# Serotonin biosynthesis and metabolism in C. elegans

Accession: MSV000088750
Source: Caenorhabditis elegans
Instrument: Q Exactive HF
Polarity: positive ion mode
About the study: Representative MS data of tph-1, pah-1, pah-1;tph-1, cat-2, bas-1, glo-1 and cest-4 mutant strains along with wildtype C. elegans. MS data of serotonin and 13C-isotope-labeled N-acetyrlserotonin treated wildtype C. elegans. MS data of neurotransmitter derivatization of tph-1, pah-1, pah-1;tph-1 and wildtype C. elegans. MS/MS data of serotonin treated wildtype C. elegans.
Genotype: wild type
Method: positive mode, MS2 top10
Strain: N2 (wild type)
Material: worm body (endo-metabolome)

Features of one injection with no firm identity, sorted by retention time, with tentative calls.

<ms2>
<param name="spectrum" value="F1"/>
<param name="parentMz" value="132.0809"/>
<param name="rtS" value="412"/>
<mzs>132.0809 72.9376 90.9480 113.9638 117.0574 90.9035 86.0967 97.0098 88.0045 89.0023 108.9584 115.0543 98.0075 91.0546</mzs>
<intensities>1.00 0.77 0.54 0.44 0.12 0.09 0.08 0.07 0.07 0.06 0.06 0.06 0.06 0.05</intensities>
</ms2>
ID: Best ion formula, uncertain: C9H10N+. Much of the strong signal is not assigned to this ion.

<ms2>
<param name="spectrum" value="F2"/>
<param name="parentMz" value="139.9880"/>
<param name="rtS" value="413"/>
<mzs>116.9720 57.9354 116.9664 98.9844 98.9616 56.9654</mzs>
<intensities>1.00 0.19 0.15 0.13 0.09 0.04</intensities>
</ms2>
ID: Reads as inorganic or metal-containing ion.

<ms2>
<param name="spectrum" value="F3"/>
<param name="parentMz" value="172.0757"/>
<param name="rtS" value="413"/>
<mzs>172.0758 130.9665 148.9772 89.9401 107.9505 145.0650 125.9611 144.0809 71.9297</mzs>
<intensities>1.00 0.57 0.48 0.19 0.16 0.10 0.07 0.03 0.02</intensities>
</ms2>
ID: Composition C11H10NO+; not identified further. May be an in-source fragment. Much of the strong signal is not assigned to this ion.

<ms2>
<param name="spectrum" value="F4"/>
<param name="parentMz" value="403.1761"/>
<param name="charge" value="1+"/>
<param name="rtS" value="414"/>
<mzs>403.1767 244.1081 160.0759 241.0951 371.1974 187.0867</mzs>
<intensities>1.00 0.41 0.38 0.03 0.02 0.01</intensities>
<ann>"C23H23N4O3+ (precursor)" "C13H14N3O2+ loss of C10H9NO" "C10H10NO+" "" "" ""</ann>
</ms2>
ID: Best ion formula, uncertain: C23H23N4O3+.

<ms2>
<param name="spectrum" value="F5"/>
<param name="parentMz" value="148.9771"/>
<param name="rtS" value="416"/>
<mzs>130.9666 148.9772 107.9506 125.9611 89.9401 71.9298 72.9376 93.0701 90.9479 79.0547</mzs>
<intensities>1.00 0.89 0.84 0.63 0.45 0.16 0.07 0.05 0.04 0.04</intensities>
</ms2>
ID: Reads as inorganic or metal-containing ion.

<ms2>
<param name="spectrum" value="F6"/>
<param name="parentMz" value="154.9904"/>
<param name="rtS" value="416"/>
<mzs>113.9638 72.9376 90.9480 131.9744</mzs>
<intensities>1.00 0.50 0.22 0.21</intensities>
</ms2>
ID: Reads as inorganic or metal-containing ion.

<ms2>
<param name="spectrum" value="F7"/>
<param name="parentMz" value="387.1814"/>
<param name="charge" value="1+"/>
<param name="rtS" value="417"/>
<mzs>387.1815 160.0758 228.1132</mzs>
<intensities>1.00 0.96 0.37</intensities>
<ann>"C23H23N4O2+ (precursor)" "C10H10NO+" "C13H14N3O+ loss of C10H9NO"</ann>
</ms2>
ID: Likely formula C23H22N4O2 ([M+H]+, ion C23H23N4O2+).
Possible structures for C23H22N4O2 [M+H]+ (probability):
35% COc1ccc2[nH]cc(CN3CCc4c(nc(-c5ccccc5)[nH]c4=O)C3)c2c1
7% COc1ccc2nc(C(=O)Nc3ccc4c(c3)nc3n4CCCCC3)ccc2c1
4% COc1ccc2[nH]cc(CN3CCc4nc(-c5ccccc5)[nH]c(=O)c4C3)c2c1
54% none of these

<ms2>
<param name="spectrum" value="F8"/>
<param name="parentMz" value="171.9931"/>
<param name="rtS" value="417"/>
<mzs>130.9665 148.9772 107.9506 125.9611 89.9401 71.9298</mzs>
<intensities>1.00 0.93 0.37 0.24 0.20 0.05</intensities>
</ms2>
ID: Reads as inorganic or metal-containing ion.

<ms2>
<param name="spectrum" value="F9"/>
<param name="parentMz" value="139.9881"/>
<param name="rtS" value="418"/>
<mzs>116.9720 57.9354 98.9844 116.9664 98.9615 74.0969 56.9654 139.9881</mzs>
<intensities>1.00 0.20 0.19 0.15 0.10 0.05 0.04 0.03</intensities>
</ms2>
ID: Reads as inorganic or metal-containing ion.

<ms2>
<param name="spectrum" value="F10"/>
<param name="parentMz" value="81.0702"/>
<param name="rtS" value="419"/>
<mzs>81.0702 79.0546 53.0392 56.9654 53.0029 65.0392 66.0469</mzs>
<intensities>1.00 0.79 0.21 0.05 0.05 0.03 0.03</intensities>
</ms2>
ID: Composition C6H9+; not identified further.

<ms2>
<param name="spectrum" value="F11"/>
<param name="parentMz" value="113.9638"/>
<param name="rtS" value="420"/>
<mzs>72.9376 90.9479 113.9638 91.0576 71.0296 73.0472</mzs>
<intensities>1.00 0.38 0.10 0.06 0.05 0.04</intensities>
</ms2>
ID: Reads as iron adduct ion (FeC2H4NO+).

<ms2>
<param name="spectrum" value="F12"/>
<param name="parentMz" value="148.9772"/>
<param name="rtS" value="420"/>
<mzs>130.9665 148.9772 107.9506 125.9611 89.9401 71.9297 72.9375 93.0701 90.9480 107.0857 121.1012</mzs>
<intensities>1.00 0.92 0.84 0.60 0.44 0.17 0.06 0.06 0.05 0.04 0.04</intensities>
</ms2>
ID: Reads as inorganic or metal-containing ion.

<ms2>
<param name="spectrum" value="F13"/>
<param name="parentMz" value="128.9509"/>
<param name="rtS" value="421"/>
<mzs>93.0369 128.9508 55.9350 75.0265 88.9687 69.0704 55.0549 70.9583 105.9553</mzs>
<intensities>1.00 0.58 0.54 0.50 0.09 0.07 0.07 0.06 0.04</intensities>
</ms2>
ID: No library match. No formula scored well.

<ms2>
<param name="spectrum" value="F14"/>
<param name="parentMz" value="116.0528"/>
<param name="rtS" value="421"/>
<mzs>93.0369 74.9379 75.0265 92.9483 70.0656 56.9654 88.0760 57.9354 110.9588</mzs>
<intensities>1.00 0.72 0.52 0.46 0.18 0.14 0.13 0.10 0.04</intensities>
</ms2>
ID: Best ion formula, uncertain: C5H10NS+. The call may need more than this one scan. Much of the strong signal is not assigned to this ion.

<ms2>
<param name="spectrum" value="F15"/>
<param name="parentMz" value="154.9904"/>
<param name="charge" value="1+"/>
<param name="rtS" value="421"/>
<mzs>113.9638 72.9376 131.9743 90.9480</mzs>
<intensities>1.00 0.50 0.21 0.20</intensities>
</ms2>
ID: Reads as inorganic or metal-containing ion.

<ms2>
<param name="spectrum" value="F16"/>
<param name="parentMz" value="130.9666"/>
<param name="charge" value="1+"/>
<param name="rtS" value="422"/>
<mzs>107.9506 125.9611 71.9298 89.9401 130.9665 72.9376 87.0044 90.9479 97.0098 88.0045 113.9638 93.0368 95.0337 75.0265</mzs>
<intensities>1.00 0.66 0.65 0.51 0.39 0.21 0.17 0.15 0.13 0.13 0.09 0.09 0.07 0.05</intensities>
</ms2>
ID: Reads as inorganic or metal-containing ion.

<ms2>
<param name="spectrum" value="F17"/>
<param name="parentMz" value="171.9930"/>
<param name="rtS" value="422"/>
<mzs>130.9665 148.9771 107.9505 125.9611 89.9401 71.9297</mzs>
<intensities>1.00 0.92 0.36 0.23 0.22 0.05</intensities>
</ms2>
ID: Reads as inorganic or metal-containing ion.

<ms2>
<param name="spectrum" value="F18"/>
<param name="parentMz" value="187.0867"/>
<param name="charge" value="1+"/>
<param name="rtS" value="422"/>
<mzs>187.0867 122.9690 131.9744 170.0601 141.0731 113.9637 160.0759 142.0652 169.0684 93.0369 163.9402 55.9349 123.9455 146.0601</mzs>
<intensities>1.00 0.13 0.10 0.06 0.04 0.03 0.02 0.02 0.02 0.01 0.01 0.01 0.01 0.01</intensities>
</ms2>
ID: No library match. No formula scored well. Neutral losses: NH3 to 170.0601, HCN to 160.0759, CH3NO to 142.0652. By mass alone: 142.0652 C10H8N+.

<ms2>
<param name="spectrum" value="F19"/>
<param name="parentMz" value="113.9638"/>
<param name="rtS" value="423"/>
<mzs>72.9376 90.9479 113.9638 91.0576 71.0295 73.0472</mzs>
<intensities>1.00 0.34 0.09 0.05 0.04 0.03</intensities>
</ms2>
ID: Reads as iron adduct ion (FeC2H4NO+).

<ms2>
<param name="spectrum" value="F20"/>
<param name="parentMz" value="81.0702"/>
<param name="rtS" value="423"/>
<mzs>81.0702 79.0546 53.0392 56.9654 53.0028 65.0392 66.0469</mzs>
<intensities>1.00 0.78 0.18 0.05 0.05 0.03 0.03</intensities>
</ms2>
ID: Composition C6H9+; not identified further.

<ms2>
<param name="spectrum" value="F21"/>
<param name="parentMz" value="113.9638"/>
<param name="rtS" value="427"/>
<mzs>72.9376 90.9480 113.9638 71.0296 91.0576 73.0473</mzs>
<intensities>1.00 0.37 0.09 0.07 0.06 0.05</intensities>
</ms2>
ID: Reads as iron adduct ion (FeC2H4NO+).

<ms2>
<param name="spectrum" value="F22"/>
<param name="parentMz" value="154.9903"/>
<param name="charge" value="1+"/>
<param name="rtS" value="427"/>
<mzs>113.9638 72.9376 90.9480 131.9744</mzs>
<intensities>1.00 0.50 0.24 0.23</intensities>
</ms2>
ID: Reads as inorganic or metal-containing ion.

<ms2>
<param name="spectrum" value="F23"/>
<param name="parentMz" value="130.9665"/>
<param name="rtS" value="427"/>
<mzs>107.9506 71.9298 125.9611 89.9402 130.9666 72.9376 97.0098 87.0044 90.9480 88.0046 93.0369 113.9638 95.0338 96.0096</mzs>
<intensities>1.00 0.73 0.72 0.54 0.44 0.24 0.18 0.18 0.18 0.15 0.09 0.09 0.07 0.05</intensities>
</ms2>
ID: Reads as inorganic or metal-containing ion.

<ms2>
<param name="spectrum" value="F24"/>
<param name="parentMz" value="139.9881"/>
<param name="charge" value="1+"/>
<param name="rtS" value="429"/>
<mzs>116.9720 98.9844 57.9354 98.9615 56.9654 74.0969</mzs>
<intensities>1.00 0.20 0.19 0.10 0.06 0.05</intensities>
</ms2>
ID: Reads as inorganic or metal-containing ion.

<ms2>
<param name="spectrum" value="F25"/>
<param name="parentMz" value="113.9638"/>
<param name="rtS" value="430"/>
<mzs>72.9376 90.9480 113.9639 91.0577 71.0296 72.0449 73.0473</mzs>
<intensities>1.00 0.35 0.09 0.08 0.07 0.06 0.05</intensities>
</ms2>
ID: Reads as iron adduct ion (FeC2H4NO+).

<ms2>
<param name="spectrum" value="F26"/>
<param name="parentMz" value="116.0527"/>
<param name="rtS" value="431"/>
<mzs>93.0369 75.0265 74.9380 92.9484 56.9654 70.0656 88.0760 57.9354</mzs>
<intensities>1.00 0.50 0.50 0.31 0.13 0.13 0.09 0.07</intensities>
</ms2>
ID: Best ion formula, uncertain: C5H10NS+. The call may need more than this one scan. Much of the strong signal is not assigned to this ion.

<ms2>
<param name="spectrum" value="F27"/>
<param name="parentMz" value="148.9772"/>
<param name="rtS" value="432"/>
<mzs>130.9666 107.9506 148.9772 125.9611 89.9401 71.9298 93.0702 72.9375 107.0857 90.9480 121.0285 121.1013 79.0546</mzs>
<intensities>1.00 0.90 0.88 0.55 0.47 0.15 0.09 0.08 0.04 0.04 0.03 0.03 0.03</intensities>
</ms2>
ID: Reads as iron adduct ion (FeC2H7NO3+).

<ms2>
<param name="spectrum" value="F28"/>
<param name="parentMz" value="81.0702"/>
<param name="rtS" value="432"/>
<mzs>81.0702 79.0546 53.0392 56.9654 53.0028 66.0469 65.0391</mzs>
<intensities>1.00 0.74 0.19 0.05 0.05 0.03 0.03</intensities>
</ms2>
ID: Composition C6H9+; not identified further.

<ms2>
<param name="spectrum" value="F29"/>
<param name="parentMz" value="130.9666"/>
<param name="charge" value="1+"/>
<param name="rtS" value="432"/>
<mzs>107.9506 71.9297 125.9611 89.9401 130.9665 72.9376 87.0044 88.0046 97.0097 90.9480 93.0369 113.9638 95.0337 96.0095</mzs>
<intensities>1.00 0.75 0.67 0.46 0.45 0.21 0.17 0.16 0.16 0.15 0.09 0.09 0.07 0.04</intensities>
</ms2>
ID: Reads as inorganic or metal-containing ion.
